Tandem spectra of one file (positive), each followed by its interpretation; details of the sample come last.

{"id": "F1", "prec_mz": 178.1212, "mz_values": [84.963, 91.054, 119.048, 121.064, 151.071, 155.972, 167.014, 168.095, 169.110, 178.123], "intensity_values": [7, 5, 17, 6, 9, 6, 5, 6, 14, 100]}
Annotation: Ion formula probably C11H16NO+. RT = 1.9 min

{"id": "F2", "prec_mz": 205.0961, "mz_values": [118.067, 132.079, 144.080, 146.060, 147.063, 163.108, 181.987, 188.069, 189.070, 201.114], "intensity_values": [11, 6, 27, 37, 7, 5, 4, 100, 8, 4], "assignment": ["", "", "C10H10N+", "C9H8NO+", "", "", "", "C11H10NO2+", "", ""]}
Annotation: Likely Tryptophan, NC(Cc1c[nH]c2ccccc12)C(=O)O (C11H12N2O2, [M+H]+). Likely class: Indoles and derivatives. A better scan would help confirm this. RT = 1.8 min.
Possible structures for C11H12N2O2 [M+H]+ (probability): Tryptophan, NC(Cc1c[nH]c2ccccc12)C(=O)O 0.87 | other 0.13

{"id": "F3", "prec_mz": 356.1189, "mz_values": [112.075, 116.071, 161.045, 178.069, 224.075, 225.073, 312.830, 336.110, 354.186, 356.119], "intensity_values": [10, 10, 10, 47, 100, 9, 9, 11, 10, 12], "assignment": ["C6H10NO+", "C5H10NO2+", "", "", "C7H14NO7+", "", "", "", "", "C13H18N5O7+ (precursor)"]}
Annotation: C13H18N5O7+; most likely C13H17N5O7 as [M+H]+. No structure assigned. RT = 1.8 min.
Possible structures for C13H17N5O7 [M+H]+ (probability): CC(Nc1nc(O)c2ncn(C3OC(CO)C(O)C3O)c2n1)C(=O)O 0.38 | O=C(O)C(CO)Nc1ncnc2c1ncn2C1OC(CO)C(O)C1O 0.04 | CC1(O)Nc2nc3c(ncn3C3OC(CO)C(O)C3O)c(=O)n2C1O 0.04 | other 0.54

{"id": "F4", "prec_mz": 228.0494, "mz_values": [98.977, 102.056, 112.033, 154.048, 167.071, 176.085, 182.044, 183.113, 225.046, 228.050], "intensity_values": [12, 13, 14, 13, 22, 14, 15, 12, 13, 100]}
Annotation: Ion formula probably C9H10NO6+. Much of the strong signal is not assigned to this ion. RT = 1.8 min

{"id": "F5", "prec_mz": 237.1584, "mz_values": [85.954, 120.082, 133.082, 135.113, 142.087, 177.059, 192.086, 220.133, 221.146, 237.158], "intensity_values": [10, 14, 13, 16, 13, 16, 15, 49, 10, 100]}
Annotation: Ion formula probably C13H21N2O2+. RT = 1.8 min

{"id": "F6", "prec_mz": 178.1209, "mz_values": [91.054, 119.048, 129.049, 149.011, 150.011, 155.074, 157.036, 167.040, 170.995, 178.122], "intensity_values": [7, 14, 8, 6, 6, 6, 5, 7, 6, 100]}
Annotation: Ion formula probably C11H16NO+. A better scan would help confirm this. RT = 1.8 min

{"id": "F7", "prec_mz": 267.1688, "mz_values": [84.043, 120.080, 122.060, 129.104, 137.059, 206.122, 209.085, 250.143, 251.145, 267.169], "intensity_values": [11, 10, 9, 11, 97, 10, 9, 49, 14, 100], "assignment": ["C4H6NO+", "C8H10N+", "C7H8NO+", "", "C8H9O2+", "", "", "C14H20NO3+", "", "C14H23N2O3+ (precursor)"]}
Annotation: C14H23N2O3+; most likely C14H22N2O3 as [M+H]+. No structure assigned. RT = 1.9 min.
Possible structures for C14H22N2O3 [M+H]+ (probability): 6-amino-N-[2-(3,4-dihydroxyphenyl)ethyl]hexanamide, NCCCCCC(=O)NCCc1ccc(O)c(O)c1 0.07 | COc1cc(CCC(=O)NCCCCN)ccc1O 0.03 | other 0.90

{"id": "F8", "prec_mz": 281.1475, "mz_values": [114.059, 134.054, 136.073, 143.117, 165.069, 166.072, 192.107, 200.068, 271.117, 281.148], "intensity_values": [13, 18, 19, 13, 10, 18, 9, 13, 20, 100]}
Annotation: Ion formula C14H21N2O4+; adduct and structure open. A better scan would help confirm this. RT = 1.8 min

{"id": "F9", "prec_mz": 367.1487, "mz_values": [146.060, 156.081, 188.069, 202.085, 229.093, 276.119, 332.111, 349.135, 350.141, 367.149], "intensity_values": [19, 16, 33, 15, 31, 15, 15, 100, 22, 71], "assignment": ["C9H8NO+", "C11H10N+", "C11H10NO2+", "C12H12NO2+", "C10H15NO5+•", "", "C17H18NO6+", "", "", "C17H23N2O7+ (precursor)"]}
Annotation: C17H23N2O7+; most likely C17H22N2O7 as [M+H]+. No structure assigned. RT = 1.9 min.
Possible structures for C17H22N2O7 [M+H]+ (probability): 1-beta-D-Glucopyranosyl-L-tryptophan, NC(Cc1cn(C2OC(CO)C(O)C(O)C2O)c2ccccc12)C(=O)O 0.42 | other 0.58

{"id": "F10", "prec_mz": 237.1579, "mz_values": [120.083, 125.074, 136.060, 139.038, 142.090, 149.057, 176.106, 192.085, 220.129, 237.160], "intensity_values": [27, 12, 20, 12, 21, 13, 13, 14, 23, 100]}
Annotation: Ion formula C13H21N2O2+; adduct and structure open. A better scan would help confirm this. RT = 1.9 min

{"id": "F11", "prec_mz": 367.1489, "mz_values": [144.080, 146.062, 156.079, 188.070, 229.096, 332.112, 349.137, 350.143, 365.130, 367.149], "intensity_values": [33, 24, 24, 91, 34, 38, 100, 22, 17, 51], "assignment": ["C10H10N+", "", "", "C11H10NO2+", "C13H13N2O2+", "C17H18NO6+", "C17H21N2O6+", "", "", "C17H23N2O7+ (precursor)"]}
Annotation: C17H23N2O7+; most likely C17H22N2O7 as [M+H]+. No structure assigned. RT = 1.9 min.
Possible structures for C17H22N2O7 [M+H]+ (probability): 1-beta-D-Glucopyranosyl-L-tryptophan, NC(Cc1cn(C2OC(CO)C(O)C(O)C2O)c2ccccc12)C(=O)O 0.22 | O=C(O)C(Cc1c[nH]c2ccccc12)NCC(=O)C(O)C(O)C(O)CO 0.04 | other 0.74

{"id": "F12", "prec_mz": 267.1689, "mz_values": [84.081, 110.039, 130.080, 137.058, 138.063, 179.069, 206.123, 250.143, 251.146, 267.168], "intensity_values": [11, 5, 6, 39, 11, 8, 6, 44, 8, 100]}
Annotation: Ion formula C14H23N2O3+; adduct and structure open. A better scan would help confirm this. RT = 1.9 min

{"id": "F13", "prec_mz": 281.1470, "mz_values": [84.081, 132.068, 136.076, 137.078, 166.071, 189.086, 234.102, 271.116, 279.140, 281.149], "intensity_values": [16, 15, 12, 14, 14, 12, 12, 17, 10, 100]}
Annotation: Ion formula C14H21N2O4+; adduct and structure open. A better scan would help confirm this. RT = 1.8 min

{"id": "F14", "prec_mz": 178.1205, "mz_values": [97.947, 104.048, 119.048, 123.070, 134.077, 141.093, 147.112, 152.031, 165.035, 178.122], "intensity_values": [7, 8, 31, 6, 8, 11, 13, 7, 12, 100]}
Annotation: Losses from the precursor: C3H9N to 119.048. Formula: undetermined. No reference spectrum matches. RT = 1.9 min

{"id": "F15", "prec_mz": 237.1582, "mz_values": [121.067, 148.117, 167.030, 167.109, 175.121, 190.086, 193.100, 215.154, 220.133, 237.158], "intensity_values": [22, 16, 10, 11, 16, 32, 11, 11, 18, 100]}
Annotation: Ion formula C13H21N2O2+; adduct and structure open. A better scan would help confirm this. Much of the strong signal is not assigned to this ion. RT = 1.8 min

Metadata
Sample origin: Mus musculus
Instrument: maXis
Preparation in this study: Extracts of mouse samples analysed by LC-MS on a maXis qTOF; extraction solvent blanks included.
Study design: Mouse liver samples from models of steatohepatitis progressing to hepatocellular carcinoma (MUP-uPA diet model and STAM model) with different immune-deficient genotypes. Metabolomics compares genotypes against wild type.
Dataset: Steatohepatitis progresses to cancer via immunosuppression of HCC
